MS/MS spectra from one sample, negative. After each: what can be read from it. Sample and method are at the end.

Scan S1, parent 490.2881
# over 33%
444.2817 [C20H38N5O6-]	490.2874 [C21H40N5O8- precursor]
# 8 to 33%
445.2856
Tentative composition C21H40N5O8-. This scan alone may not settle the call. (p = 0.74). Collision energy 10.

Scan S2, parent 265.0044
# over 33%
82.9459 [CHCl2-]	100.9331	126.9357 [C2HCl2O2-]	127.9436
# 8 to 33%
81.9381	83.9537	87.9248	89.9405	98.9408 [CHCl2O-]	101.9333	164.0712	172.9929 [C8H7Cl2-]	188.9878 [C8H7Cl2O-]	216.9828 [C9H7Cl2O2-]	218.9985 [C9H9Cl2O2-]	220.0064 [C9H10Cl2O2-•]
# up to 8%
214.9671 [C9H5Cl2O2-]	237.0093 [C9H11Cl2O3-]
Tentative composition C10H11Cl2O4-. (p = 0.57). Collision energy 30.

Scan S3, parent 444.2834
# over 33%
444.2824 [C20H38N5O6- precursor]
# 8 to 33%
383.2303 [C18H31N4O5-]
# up to 8%
273.1931 [C12H25N4O3-]	299.1724 [C13H23N4O4-]	308.8417	384.2337	424.2561	426.2720 [C20H36N5O5-]
Tentative composition C20H38N5O6-. Another ion of the same compound would help confirm this. (p = 0.69). Collision energy 25.

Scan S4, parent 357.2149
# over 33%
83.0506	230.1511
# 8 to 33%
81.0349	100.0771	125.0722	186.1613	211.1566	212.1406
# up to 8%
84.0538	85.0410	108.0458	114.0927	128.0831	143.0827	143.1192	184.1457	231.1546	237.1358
Precursor loses C6H10O4 to 211.1566. Fragments with one fitting formula: 143.1192 C7H15N2O-, 125.0722 C6H9N2O-, 114.0927 C6H12NO-, 108.0458 C6H6NO-, 100.0771 C5H10NO-, 85.0410 C3H5N2O-, 83.0506 C5H7O-, 81.0349 C5H5O-. Ranked ion formulas (unconfirmed): C16H29N4O5- (94% of fragment height). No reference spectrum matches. Collision energy 50.

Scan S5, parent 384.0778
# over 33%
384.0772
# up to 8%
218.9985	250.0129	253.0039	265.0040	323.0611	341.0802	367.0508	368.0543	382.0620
Precursor loses NH3 to 367.0508. Ranked ion formulas (unconfirmed): C13H17ClF2N3O6- (91% of fragment height). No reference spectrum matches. Collision energy 10.

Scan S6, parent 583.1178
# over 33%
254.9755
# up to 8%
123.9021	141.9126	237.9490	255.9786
Reads as inorganic or metal-containing ion. (p = 0.80). Collision energy 25.

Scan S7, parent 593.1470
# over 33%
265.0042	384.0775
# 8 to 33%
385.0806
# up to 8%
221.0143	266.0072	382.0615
Ranked ion formulas (unconfirmed): C22H29N2O17- (100% of fragment height). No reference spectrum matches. Collision energy 20.

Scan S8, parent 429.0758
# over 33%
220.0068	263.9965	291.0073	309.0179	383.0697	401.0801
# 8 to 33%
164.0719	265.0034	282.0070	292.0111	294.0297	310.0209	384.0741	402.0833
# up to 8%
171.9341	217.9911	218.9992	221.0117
Precursor loses CO to 401.0801, CH2O2 to 383.0697. No confident formula. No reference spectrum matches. Collision energy 25.

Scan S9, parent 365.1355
# over 33%
365.1348 [C17H21N2O7- precursor]
# 8 to 33%
245.0928 [C13H13N2O3-]
# up to 8%
246.0963	321.1447	329.2179
Tentative composition C17H21N2O7-. (p = 0.67). Collision energy 10.
Chance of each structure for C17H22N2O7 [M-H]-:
- Tryptophan 2-C-mannoside, NC(Cc1c(C2OC(CO)C(O)C(O)C2O)[nH]c2ccccc12)C(=O)O (0.31)
- 1-beta-D-Glucopyranosyl-L-tryptophan, NC(Cc1cn(C2OC(CO)C(O)C(O)C2O)c2ccccc12)C(=O)O (0.07)
- not listed (0.62)

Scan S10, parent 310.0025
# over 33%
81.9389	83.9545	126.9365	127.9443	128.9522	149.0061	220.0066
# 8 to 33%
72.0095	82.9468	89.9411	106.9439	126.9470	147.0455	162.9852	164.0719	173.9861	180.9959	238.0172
Reads as inorganic or metal-containing ion. (p = 0.65). Collision energy 50.

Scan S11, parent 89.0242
# over 33%
89.0240 [C3H5O3- precursor]
# up to 8%
60.9928 [CHO3-]	71.0135 [C3H3O2-]	87.0086
Tentative composition C3H5O3-. This spectrum alone may not be enough to confirm it. (p = 0.60). Collision energy 10.
Chance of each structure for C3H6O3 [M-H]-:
- Dihydroxyacetone, O=C(CO)CO (0.29)
- Lactic acid, CC(O)C(=O)O (0.08)
- 3-hydroxypropionic acid, O=C(O)CCO (0.04)
- not listed (0.59)

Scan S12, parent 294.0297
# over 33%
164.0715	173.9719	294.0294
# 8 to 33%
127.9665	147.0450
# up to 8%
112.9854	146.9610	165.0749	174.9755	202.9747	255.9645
Ranked ion formulas (unconfirmed): C9H14NO6P2- (52% of fragment height). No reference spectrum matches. Collision energy 25.

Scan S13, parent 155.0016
# over 33%
155.0015 [C3H7O5S- precursor]
# up to 8%
96.9597 [HO4S-]	110.9576	111.0196
Ion C3H7O5S-, likely [M-H]- of C3H8O5S; structure open. (p = 0.90). Collision energy 10.

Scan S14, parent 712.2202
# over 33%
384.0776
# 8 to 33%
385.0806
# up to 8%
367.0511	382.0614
Ranked ion formulas (unconfirmed): C30H38N3O17- (100% of fragment height). The first would be C30H39N3O17 as [M-H]-. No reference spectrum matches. Collision energy 25.

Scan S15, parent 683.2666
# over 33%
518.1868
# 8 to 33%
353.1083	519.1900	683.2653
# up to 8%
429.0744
Ranked ion formulas (unconfirmed): C31H43N2O15- (95% of fragment height). The first would be C31H44N2O15 as [M-H]-. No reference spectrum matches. Collision energy 10.

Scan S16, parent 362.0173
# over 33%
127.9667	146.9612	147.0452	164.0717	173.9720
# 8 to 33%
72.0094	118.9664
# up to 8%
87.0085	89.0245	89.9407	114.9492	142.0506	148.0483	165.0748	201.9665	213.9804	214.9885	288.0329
Fragments with one fitting formula: 89.0245 C3H5O3-, 72.0094 C2H2NO2-. No confident formula. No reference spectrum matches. Collision energy 50.

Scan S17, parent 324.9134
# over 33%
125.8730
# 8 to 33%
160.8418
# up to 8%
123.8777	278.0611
Reads as inorganic or metal-containing ion. (p = 0.80). Collision energy 30.

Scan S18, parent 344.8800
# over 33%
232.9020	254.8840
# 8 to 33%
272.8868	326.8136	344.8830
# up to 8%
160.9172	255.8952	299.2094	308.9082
Reads as inorganic or metal-containing ion. (p = 0.80). Collision energy 10.

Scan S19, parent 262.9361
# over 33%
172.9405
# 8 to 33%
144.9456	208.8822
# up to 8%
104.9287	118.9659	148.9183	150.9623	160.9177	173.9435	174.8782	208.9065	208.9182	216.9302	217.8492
Reads as inorganic or metal-containing ion. (p = 0.80). Collision energy 20.

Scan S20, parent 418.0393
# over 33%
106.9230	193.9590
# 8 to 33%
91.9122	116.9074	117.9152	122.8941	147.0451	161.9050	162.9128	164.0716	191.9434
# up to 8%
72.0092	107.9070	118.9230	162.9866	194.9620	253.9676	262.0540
Reads as inorganic or metal-containing ion. (p = 0.65). Collision energy 50.

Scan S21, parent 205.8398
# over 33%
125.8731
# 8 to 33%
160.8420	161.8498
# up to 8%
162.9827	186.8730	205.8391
Reads as inorganic or metal-containing ion. (p = 0.80). Collision energy 20.

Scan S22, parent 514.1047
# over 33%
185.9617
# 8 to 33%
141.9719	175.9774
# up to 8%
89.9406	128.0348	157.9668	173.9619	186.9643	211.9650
Reads as inorganic or metal-containing ion. (p = 0.65). Collision energy 50.

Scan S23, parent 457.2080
# over 33%
277.1440 [C16H21O4-]
# 8 to 33%
278.1473
# up to 8%
126.9043	389.1569
Ion C22H33O10-, likely [M-H]- of C22H34O10; structure open. (p = 0.73). Collision energy 10.

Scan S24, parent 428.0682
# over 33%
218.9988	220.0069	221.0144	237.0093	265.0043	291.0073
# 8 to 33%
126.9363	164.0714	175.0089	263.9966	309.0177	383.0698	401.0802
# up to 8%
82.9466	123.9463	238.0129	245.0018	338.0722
Ranked ion formulas (unconfirmed): C13H18NO15- (81% of fragment height). Under C13H18NO15-: peaks explained: 338.0722 C11H16NO11-, 265.0043 C4H9O13-, 237.0093 C3H9O12-, 221.0144 C3H9O11-, 218.9988 C3H7O11-, 175.0089 C2H7O9-, 164.0714 C9H10NO2-. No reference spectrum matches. Collision energy 30.

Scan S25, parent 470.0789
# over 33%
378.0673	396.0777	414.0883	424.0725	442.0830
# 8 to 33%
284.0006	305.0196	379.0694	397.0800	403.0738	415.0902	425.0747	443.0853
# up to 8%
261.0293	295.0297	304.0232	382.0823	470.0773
Precursor loses CO to 442.0830, CH2O2 to 424.0725, C2H2O3 to 396.0777. No confident formula. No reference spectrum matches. Collision energy 20.

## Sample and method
Source given for the study: Homo sapiens
Title: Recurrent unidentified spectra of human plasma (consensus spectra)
